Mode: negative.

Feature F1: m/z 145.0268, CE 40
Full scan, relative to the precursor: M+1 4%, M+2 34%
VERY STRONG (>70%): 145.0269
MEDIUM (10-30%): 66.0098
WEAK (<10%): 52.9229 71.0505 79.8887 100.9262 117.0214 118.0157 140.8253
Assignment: The ion is C5HN6-. A better scan would help confirm this. Retention 8.1 min.

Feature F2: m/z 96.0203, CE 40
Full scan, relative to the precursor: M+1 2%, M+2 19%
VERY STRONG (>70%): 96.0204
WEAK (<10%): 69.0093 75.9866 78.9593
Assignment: Best ion formula, uncertain: C3H2N3O-. Retention 8.1 min.

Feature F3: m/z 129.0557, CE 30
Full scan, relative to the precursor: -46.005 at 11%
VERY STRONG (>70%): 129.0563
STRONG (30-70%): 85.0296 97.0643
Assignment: The ion is C6H9O3-. A better scan would help confirm this. (p = 0.98). Retention 8.0 min.
Annotated peaks: 85.0296 C4H5O2- loss of C2H4O; 129.0563 C6H9O3- precursor

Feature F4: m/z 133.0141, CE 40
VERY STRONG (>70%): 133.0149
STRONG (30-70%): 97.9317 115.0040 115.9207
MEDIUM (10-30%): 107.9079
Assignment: The ion is C4H5O5-. The spectrum may be mixed. Retention 8.0 min.

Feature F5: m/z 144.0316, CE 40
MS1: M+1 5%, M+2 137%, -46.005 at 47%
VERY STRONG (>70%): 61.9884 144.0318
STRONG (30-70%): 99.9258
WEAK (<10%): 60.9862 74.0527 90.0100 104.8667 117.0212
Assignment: Best ion formula, uncertain: C6H2N5-. Some main peaks are unassigned, so the spectrum may be mixed. Retention 8.1 min.

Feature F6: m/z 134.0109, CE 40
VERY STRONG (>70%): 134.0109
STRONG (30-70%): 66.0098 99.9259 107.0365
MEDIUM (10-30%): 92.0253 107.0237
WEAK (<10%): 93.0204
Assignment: No formula scored well. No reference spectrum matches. The spectrum may be mixed. Retention 8.0 min.

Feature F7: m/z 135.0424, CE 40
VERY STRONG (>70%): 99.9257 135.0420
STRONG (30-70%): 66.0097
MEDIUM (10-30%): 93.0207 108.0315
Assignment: Ion C4H3N6-, likely [M-H]- of C4H4N6; structure open. (p = 0.99) The spectrum may be mixed. Retention 8.1 min.
Ranked candidates for C4H4N6 [M-H]-: 0.05 [1,2,4]triazolo[1,5-a][1,3,5]triazin-7-amine, Nc1ncnc2ncnn12; 0.05 4,6-diamino-1,3,5-triazine-2-carbonitrile, N#Cc1nc(N)nc(N)n1; 0.03 N=c1nc2nc[nH]nc-2[nH]1 (in silico); 0.87 other

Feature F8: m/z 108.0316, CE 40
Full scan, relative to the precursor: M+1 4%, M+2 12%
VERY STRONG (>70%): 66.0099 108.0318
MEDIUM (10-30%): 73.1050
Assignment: Ion C3H2N5-, likely [M-H]- of C3H3N5; structure open. A better scan would help confirm this. (p = 0.87). Retention 8.0 min.

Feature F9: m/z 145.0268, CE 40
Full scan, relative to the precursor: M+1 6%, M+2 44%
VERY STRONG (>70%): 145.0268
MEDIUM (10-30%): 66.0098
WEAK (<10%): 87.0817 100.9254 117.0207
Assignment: Best ion formula, uncertain: C5HN6-. Retention 8.0 min.

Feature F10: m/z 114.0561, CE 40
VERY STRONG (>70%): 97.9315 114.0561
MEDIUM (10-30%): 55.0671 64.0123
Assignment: Best ion formula, uncertain: C5H8NO2-. Some main peaks are unassigned, so the spectrum may be mixed. Retention 8.1 min.

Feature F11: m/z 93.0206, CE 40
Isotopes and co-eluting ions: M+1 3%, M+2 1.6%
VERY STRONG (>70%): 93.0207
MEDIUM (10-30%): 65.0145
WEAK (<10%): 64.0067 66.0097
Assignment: Ion C3HN4-, likely [M-H]- of C3H2N4; structure open. Retention 8.1 min.

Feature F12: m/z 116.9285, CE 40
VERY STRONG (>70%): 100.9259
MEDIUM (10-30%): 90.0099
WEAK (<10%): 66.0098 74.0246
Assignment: Likely inorganic or metal-containing ion. A better scan would help confirm this. (p = 0.78). Retention 8.0 min.

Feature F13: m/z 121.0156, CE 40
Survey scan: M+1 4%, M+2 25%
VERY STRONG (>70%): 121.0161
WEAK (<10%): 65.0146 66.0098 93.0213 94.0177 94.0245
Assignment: Best ion formula, uncertain: C4HN4O-. (p = 0.73). Retention 8.0 min.
Ranked candidates for C4H2N4O [M-H]-: 0.06 O=C1N=Nc2nc[nH]c21 (in silico); 0.04 OC1=NN=C2C=NN=C12 (in silico); 0.90 other
Annotated peaks: 65.0146 C3HN2- loss of CN2O; 121.0161 C4HN4O- precursor

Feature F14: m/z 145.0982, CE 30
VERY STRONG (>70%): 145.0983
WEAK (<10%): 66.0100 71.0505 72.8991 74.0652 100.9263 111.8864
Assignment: Best ion formula, uncertain: C6H13N2O2-. The spectrum may be mixed. Retention 8.0 min.

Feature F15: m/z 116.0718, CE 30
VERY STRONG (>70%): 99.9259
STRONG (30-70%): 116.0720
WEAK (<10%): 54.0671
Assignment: The ion is C5H10NO2-. A better scan would help confirm this. Some main peaks are unassigned, so the spectrum may be mixed. Retention 8.1 min.

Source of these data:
Instrument: Thermo Orbitrap Exploris 120
Preparation in this study: Cells extracted with cold 80% methanol, sonicated, dried under nitrogen and reconstituted. HILIC ( Atlantis Premier BEH Z-HILIC) on Orbitrap Exploris 120, negative ESI, m/z 70-1050, MS2 HCD.
Sample metadata: run type: pooled QC; material: Colon; chromatography: HILIC; Atlantis Premier BEH Z-HILIC Column (2.1 × 100 mm, 1.7 μm)
Title: Metabolic Flux Analysis of Glycolysis and the Pentose Phosphate Pathway Using U-¹³C-Glucose Stable Isotope Tracing in WT type and TIGAR-knockout HIEC-6 cells
Accession: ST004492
